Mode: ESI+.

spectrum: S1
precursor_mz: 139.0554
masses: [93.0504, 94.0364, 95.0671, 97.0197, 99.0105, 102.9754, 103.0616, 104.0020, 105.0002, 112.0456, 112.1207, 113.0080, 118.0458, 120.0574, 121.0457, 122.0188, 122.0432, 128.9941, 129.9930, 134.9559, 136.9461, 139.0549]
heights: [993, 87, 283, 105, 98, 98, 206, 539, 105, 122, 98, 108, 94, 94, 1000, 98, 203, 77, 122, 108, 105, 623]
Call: Neutral losses: H2O to 121.0457, HCN to 112.0456, CO2 to 95.0671, CH2O2 to 93.0504. No formula scored well. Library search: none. Retention 43 s.

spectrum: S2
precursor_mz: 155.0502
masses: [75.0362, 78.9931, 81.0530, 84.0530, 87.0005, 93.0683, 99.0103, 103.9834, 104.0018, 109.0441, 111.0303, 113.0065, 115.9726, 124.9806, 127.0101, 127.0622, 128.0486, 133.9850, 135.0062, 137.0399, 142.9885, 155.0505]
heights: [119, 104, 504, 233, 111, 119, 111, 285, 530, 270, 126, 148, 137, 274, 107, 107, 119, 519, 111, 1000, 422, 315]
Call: Neutral losses: H2O to 137.0399. No formula scored well. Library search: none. Retention 44 s.

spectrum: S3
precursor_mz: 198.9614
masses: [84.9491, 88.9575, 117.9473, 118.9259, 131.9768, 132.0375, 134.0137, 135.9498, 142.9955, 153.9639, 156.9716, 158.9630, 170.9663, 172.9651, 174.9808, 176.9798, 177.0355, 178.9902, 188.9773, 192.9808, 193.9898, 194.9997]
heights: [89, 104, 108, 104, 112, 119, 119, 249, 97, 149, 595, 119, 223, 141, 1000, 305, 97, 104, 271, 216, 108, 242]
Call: Best ion formula, uncertain: C9H4KOS+. Much of the strong signal is not assigned to this ion. Retention 46 s.

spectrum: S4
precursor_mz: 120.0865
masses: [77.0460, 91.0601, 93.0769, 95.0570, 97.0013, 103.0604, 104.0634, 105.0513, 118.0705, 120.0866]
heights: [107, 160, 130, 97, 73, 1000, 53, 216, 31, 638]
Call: Neutral losses: NH3 to 103.0604, HCN to 93.0769. No formula scored well. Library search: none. Retention 41 s.

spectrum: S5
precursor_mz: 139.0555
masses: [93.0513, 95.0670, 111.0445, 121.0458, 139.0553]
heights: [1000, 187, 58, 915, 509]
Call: Neutral losses: H2O to 121.0458, CO2 to 95.0670, CH2O2 to 93.0513. No formula scored well. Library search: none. Retention 34 s.

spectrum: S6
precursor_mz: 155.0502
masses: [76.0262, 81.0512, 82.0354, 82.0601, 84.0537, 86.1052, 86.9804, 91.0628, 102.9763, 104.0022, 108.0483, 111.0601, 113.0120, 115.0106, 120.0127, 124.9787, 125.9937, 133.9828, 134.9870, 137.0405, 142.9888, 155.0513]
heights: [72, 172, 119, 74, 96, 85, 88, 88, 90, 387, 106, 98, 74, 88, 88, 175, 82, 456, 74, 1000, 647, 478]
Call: Neutral losses: H2O to 137.0405, C2H2O3 to 81.0512. No formula scored well. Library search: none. Retention 45 s.

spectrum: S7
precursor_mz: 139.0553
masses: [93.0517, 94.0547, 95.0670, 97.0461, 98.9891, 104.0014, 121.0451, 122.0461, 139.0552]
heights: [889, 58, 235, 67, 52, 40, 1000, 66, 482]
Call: Neutral losses: H2O to 121.0451, CO2 to 95.0670. No formula scored well. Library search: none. Retention 36 s.

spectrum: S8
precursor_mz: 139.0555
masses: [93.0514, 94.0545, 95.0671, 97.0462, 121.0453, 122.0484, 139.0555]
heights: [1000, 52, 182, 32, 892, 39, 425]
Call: Neutral losses: H2O to 121.0453, CO2 to 95.0671, CH2O2 to 93.0514. No formula scored well. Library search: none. Retention 20 s.

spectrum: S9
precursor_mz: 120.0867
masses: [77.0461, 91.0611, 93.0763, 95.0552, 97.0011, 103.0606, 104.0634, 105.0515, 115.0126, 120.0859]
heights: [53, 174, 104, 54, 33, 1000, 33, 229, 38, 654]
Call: Neutral losses: NH3 to 103.0606, HCN to 93.0763. No formula scored well. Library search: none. Retention 42 s.

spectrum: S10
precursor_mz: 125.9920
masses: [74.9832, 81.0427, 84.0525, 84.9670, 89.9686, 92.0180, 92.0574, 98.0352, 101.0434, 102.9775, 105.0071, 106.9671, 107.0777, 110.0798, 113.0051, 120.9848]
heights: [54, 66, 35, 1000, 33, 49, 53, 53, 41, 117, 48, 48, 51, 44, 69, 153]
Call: Likely inorganic or metal-containing ion. Retention 35 s.

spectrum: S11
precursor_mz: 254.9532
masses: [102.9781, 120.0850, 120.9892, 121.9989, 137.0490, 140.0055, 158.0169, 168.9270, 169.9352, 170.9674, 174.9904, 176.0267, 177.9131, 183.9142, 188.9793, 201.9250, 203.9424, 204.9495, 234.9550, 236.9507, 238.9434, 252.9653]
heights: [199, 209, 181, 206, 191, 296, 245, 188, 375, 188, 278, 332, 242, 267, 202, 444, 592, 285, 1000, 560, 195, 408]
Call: Likely inorganic or metal-containing ion. A better scan would help confirm this. Retention 43 s.

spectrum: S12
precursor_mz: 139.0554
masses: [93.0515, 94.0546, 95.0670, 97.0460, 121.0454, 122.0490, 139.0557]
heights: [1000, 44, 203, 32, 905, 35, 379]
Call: Neutral losses: H2O to 121.0454, CO2 to 95.0670, CH2O2 to 93.0515. No formula scored well. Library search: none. Retention 19 s.

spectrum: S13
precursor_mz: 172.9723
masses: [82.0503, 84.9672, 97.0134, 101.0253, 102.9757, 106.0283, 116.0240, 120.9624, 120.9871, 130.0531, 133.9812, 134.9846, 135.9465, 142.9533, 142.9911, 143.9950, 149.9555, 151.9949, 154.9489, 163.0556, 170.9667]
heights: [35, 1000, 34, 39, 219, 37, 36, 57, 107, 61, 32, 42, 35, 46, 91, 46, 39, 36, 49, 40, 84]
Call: Likely inorganic or metal-containing ion. Retention 45 s.

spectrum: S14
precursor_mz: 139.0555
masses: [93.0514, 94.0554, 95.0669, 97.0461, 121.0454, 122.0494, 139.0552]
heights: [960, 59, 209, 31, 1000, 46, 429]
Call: Neutral losses: H2O to 121.0454, CO2 to 95.0669, CH2O2 to 93.0514. No formula scored well. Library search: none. Retention 26 s.

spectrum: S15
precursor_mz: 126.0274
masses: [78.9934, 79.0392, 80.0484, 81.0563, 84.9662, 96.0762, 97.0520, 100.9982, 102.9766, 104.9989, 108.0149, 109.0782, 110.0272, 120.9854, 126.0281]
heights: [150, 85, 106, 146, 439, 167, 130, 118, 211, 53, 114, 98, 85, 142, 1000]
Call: Likely inorganic or metal-containing ion. A better scan would help confirm this. Retention 24 s.

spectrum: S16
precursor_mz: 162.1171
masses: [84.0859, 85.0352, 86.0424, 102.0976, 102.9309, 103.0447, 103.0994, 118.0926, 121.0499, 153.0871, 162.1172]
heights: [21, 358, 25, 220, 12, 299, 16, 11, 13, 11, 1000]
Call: Neutral losses: C3H9N to 103.0447, C2H4O2 to 102.0976. No formula scored well. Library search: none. Retention 17 s.

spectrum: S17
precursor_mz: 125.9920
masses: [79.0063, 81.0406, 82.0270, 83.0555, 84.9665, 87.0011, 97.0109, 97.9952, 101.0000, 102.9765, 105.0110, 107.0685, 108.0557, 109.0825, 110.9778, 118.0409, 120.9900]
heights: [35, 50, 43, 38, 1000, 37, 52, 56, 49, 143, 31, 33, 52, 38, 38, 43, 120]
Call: Likely inorganic or metal-containing ion. Retention 33 s.

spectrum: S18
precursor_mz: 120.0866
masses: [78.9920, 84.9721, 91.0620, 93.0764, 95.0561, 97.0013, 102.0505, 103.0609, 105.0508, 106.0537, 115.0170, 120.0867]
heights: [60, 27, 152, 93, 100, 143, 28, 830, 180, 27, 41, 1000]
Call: Neutral losses: NH3 to 103.0609, HCN to 93.0764. No formula scored well. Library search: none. Retention 39 s.

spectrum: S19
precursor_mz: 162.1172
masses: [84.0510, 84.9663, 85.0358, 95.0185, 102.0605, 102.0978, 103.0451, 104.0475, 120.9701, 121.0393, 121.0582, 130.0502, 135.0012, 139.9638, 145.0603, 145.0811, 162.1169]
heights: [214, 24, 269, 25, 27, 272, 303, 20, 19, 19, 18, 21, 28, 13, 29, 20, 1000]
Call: Neutral losses: C3H9N to 103.0451, C2H4O2 to 102.0978. No formula scored well. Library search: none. Retention 20 s.

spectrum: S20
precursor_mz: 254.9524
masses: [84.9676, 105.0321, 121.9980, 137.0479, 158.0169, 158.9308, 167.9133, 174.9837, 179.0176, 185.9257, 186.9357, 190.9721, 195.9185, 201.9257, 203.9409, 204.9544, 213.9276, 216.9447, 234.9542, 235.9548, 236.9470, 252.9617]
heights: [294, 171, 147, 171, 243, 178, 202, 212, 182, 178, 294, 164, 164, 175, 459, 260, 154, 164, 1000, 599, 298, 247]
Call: Likely inorganic or metal-containing ion. A better scan would help confirm this. Retention 45 s.

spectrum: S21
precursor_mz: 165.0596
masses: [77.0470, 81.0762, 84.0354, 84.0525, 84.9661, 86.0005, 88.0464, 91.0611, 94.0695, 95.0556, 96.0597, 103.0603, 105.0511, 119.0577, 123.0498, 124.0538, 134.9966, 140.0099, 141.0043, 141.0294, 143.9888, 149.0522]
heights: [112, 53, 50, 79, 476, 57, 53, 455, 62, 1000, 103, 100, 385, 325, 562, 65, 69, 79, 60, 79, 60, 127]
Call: Neutral losses: C2H2O to 123.0498. No formula scored well. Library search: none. Retention 29 s.

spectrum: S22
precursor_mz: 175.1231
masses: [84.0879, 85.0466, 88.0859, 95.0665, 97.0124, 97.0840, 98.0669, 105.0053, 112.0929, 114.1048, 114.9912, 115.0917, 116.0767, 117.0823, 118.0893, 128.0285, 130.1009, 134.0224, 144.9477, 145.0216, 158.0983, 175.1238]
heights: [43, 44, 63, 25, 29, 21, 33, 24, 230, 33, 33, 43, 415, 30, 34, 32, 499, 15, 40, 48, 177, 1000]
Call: Neutral losses: NH3 to 158.0983. No formula scored well. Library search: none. Retention 16 s.

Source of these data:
Acquired on: impact
Method: aqueous extract, LC-MS positive
Run type: pooled QC
Title: Leishmania major ear infection Apr 2017
Keywords: cutaneous leishmaniasis, ear
